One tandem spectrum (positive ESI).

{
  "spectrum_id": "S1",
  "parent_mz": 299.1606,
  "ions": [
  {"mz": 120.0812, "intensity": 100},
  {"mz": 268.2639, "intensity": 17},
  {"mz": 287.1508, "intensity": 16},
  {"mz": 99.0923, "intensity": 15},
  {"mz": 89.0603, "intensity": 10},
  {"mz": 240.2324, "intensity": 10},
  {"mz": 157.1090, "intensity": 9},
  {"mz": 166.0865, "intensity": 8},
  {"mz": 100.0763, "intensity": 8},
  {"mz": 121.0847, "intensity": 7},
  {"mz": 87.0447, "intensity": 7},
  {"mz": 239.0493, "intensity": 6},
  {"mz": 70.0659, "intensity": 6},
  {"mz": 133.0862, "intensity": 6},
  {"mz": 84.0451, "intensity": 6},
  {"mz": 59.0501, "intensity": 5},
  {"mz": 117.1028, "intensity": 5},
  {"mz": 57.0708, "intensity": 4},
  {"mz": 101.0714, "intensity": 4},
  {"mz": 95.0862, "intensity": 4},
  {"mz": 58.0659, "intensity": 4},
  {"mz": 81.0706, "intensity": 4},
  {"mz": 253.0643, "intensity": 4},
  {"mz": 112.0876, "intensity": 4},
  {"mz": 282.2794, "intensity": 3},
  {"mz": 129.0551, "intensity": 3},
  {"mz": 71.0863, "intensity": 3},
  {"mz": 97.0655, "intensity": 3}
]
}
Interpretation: Low-mass fragments fit 157.1090 C6H13N4O+, 120.0812 C8H10N+, 100.0763 C5H10NO+, 99.0923 C5H11N2+, 89.0603 C4H9O2+, 87.0447 C4H7O2+, 84.0451 C4H6NO+, 70.0659 C4H8N+, 59.0501 C3H7O+. Commonly read as 120.0812 (phenylalanine immonium), though other structures fit. Candidate ion formulas, none certain: C14H23N2O5+ 0.27. Retention 7.3 min.

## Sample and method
Source given for the study: environmental samples
Method: amino acid targeted analysis
Material: fracking fluid
Title: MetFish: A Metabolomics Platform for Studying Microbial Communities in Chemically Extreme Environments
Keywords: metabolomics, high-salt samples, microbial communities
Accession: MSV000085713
